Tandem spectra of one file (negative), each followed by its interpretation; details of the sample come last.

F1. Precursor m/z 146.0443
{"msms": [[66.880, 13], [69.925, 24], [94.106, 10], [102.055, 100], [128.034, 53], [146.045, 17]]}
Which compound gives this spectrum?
Losses from the precursor: H2O to 128.034, CO2 to 102.055. tR 672 s.

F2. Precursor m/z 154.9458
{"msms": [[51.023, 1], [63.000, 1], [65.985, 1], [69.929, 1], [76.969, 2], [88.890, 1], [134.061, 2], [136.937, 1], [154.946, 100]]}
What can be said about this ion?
Likely inorganic or metal-containing ion. Confidence 0.65. tR 1110 s.

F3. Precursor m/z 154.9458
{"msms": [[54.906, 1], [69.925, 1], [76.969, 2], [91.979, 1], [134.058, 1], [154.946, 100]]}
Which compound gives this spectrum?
Likely inorganic or metal-containing ion. Confidence 0.65. tR 1650 s.

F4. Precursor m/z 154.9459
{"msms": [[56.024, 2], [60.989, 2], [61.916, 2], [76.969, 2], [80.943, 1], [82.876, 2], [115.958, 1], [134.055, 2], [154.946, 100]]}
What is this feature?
Likely inorganic or metal-containing ion. Confidence 0.65. tR 881 s.

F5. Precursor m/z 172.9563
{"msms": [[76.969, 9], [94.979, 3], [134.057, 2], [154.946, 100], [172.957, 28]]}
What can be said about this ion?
Likely inorganic or metal-containing ion. Confidence 0.80. tR 535 s.

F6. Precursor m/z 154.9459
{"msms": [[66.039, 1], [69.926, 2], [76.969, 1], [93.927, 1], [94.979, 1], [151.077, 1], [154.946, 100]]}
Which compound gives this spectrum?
Likely inorganic or metal-containing ion. Confidence 0.65. tR 958 s.

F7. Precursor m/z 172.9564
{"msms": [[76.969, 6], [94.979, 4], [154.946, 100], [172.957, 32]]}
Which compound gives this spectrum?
Candidate ion formulas, none certain: C7H3Cl2O- (score 0.35, explains 61%). Losses from the precursor: H2O to 154.946. tR 1454 s.

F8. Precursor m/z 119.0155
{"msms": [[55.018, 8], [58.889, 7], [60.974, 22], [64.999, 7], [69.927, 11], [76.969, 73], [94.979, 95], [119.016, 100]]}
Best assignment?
Likely inorganic or metal-containing ion. Confidence 0.80. tR 1291 s.

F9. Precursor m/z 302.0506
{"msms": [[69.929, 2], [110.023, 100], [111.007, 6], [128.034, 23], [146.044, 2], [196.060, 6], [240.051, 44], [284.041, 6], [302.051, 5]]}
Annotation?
Composition C11H12NO9-; not identified further. Another ion of the same compound would help confirm this. tR 940 s.

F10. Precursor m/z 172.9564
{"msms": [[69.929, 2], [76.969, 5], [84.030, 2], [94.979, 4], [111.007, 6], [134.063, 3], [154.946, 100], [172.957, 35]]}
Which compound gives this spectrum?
Likely inorganic or metal-containing ion. Confidence 0.80. tR 840 s.

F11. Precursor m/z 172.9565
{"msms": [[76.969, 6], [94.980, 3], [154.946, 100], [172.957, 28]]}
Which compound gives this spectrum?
Likely inorganic or metal-containing ion. This scan alone may not settle the call. Confidence 0.78. tR 916 s.

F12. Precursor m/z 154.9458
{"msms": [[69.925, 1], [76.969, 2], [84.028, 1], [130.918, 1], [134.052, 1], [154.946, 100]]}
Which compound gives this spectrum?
Likely inorganic or metal-containing ion. Confidence 0.65. tR 1727 s.

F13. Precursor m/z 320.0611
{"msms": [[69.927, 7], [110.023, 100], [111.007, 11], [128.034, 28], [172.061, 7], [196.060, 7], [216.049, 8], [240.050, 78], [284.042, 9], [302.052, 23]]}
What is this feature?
Best ion formula, uncertain: C11H14NO10-. Another ion of the same compound would help confirm this. tR 940 s.

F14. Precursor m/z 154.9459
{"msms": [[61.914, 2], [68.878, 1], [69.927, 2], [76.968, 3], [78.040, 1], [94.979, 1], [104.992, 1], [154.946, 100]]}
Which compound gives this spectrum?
Likely inorganic or metal-containing ion. Confidence 0.65. tR 1262 s.

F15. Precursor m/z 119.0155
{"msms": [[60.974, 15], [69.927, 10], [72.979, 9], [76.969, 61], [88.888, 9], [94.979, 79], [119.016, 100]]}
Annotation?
Likely inorganic or metal-containing ion. Confidence 0.80. tR 910 s.

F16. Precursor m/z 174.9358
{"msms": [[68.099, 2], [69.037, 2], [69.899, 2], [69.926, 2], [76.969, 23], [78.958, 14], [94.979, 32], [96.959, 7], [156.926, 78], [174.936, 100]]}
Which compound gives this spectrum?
Likely inorganic or metal-containing ion. Confidence 0.80. tR 766 s.

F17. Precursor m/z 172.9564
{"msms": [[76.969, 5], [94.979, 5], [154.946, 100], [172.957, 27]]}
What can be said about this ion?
Candidate ion formulas, none certain: C7H3Cl2O- (score 0.51, explains 59%). Top candidate: [M-H]- of C7H4Cl2O. Losses from the precursor: H2O to 154.946. tR 610 s.

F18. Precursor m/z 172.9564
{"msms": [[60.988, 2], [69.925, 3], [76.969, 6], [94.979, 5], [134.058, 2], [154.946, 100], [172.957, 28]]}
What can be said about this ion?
Likely inorganic or metal-containing ion. Confidence 0.80. tR 686 s.

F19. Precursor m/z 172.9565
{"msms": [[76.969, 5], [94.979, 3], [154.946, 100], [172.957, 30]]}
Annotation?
Likely inorganic or metal-containing ion. Confidence 0.80. tR 992 s.

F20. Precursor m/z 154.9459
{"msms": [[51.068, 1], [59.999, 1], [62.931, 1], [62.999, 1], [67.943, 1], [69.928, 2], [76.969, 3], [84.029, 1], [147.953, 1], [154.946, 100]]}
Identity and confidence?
Likely inorganic or metal-containing ion. This scan alone may not settle the call. Confidence 0.78. tR 1034 s.

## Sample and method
Acquired on: Thermo Q Exactive Orbitrap
This injection: run type: blank
Study: Exogenous L-serine supply protects against retinopathy of prematurity in a murine model
